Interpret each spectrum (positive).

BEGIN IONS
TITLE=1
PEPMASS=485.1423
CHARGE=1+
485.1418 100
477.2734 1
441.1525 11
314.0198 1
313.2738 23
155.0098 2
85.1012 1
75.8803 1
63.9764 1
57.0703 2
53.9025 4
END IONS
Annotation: Ion formula C23H26NaO10+; adduct and structure open. A better scan would help confirm this. RT = 5.4 min Collision energy 30.

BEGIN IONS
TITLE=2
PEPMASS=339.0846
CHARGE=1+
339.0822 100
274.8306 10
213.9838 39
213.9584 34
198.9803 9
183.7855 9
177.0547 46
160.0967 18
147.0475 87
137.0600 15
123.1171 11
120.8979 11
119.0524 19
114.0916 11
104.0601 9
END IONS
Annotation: Fragments with one fitting formula: 160.0967 C7H14NO3+, 137.0600 C8H9O2+, 123.1171 C9H15+, 114.0916 C6H12NO+. RT = 4.3 min Collision energy 30.

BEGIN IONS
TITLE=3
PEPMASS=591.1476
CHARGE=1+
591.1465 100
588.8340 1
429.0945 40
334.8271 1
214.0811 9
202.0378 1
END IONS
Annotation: Ion formula probably C29H28NaO12+. A better scan would help confirm this. Confidence 0.80. RT = 4.9 min Collision energy 30.
Fragment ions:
  429.0945 C23H18NaO7+
  591.1465 C29H28NaO12+ precursor

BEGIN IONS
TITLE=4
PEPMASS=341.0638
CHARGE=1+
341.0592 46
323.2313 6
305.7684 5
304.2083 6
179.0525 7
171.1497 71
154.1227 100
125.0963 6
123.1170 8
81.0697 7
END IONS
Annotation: Ion formula C13H18KO8+; adduct and structure open. Another ion of the same compound would help confirm this. Much of the strong signal is not assigned to this ion. RT = 4.6 min Collision energy 30.

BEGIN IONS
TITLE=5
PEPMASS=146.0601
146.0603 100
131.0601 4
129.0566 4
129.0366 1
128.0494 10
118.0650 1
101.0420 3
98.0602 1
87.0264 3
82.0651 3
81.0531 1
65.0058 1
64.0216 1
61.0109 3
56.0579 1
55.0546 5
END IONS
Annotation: Ion formula C9H8NO+; adduct and structure open. May be an in-source fragment. The spectrum may be mixed. RT = 4.8 min Collision energy 30.

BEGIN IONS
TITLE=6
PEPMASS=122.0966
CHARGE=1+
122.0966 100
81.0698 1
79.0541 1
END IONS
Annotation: Ion formula C8H12N+; adduct and structure open. A better scan would help confirm this. Confidence 0.98. RT = 4.5 min Collision energy 30.
Fragment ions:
  79.0541 C6H7+ (C2H5N lost)
  81.0698 C6H9+ (C2H3N lost)
  122.0966 C8H12N+ precursor

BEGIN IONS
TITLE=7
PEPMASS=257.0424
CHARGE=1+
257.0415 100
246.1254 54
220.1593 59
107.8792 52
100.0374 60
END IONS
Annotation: Ion formula C9H14KO6+; adduct and structure open. Another ion of the same compound would help confirm this. RT = 4.3 min Collision energy 30.

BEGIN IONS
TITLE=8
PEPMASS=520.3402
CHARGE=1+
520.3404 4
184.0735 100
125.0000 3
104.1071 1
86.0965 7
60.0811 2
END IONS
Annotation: Likely the lipid LPC 18:2 (C26H50NO7P, [M+H]+). Confidence 0.81. RT = 5.2 min Collision energy 30.
Fragment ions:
  86.0965 C5H12N+
  184.0735 C5H15NO4P+
  520.3404 C26H51NO7P+ precursor

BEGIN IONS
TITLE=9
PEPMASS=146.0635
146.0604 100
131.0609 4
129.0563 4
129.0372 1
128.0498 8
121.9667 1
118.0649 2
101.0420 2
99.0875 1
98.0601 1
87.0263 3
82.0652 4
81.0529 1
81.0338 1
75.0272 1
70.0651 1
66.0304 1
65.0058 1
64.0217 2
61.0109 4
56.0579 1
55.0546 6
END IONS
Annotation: Fragments with one fitting formula: 98.0601 C5H8NO+, 82.0652 C5H8N+, 70.0651 C4H8N+, 55.0546 C4H7+. The spectrum may be mixed. RT = 4.9 min Collision energy 30.

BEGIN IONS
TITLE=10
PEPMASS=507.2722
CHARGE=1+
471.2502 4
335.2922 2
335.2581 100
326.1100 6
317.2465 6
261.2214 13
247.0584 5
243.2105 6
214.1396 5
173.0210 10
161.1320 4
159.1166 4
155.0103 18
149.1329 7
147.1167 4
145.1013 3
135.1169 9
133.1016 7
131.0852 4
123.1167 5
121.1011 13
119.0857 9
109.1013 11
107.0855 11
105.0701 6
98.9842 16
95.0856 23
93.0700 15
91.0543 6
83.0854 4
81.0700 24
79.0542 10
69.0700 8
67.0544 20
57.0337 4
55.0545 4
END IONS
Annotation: Likely the lipid LPG 18:3 (C24H43O9P, [M+H]+). Confidence 0.90. RT = 5.3 min Collision energy 30.
Fragment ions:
  55.0545 C4H7+
  67.0544 C5H7+
  69.0700 C5H9+
  79.0542 C6H7+
  81.0700 C6H9+
  91.0543 C7H7+
  93.0700 C7H9+
  95.0856 C7H11+
  98.9842 H4O4P+
  105.0701 C8H9+
  107.0855 C8H11+
  109.1013 C8H13+
  119.0857 C9H11+
  121.1011 C9H13+
  123.1167 C9H15+
  133.1016 C10H13+
  135.1169 C10H15+
  149.1329 C11H17+
  155.0103 C3H8O5P+
  173.0210 C3H10O6P+
  243.2105 C18H27+
  247.0584 C6H16O8P+
  261.2214 C18H29O+
  335.2581 C21H35O3+
  471.2502 C24H40O7P+ (2 H2O lost)

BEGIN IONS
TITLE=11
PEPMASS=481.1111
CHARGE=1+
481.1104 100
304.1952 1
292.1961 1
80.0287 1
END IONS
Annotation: Ion formula C20H26KO11+; adduct and structure open. Another ion of the same compound would help confirm this. RT = 4.9 min Collision energy 30.

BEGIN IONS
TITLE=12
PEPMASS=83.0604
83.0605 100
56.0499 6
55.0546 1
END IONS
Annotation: Ion formula C4H7N2+; adduct and structure open. May be an in-source fragment. Confidence 0.97. RT = 5.4 min Collision energy 30.
Fragment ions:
  56.0499 C3H6N+ (HCN lost)
  83.0605 C4H7N2+ precursor

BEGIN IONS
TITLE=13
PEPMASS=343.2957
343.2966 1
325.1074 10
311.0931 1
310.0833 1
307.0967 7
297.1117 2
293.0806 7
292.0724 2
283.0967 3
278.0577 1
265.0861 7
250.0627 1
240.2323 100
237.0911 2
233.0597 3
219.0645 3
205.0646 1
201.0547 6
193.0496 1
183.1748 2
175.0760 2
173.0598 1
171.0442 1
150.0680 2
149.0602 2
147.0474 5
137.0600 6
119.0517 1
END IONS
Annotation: Ion formula probably C19H39N2O3+. Likely class: Carboxylic acids and derivatives. Confidence 0.89. RT = 4.9 min Collision energy 30.
Fragment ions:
  137.0600 C8H9O2+
  240.2323 C15H30NO+
  343.2966 C19H39N2O3+ precursor

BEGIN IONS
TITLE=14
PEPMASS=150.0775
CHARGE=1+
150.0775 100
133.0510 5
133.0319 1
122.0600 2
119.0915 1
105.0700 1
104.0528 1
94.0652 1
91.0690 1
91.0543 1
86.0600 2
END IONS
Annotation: Ion C6H8N5+, likely [M+H]+ of C6H7N5; structure open. RT = 4.6 min Collision energy 30.

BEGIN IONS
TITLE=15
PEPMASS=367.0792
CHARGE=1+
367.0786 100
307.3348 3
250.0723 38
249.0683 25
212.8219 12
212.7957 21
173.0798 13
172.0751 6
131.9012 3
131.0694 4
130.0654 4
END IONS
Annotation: Ion formula C15H20KO8+; adduct and structure open. Another ion of the same compound would help confirm this. RT = 5.4 min Collision energy 30.

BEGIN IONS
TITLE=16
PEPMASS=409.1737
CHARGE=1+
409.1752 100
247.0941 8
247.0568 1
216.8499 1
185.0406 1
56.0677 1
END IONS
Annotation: Ion C18H30KN2O6+, likely [M+K]+ of C18H30N2O6; structure open. Another ion of the same compound would help confirm this. Confidence 0.75. RT = 4.6 min Collision energy 30.
Fragment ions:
  247.0941 C9H20KO5+
  409.1752 C18H30KN2O6+ precursor

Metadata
Source: Arabidopsis thaliana
Acquired on: Thermo Q Exactive HF hybrid Orbitrap
Method: HILIC amide, positive mode
Material: plant tissue
Title: Arabidopsis Nit1 knockout metabolomics
Repository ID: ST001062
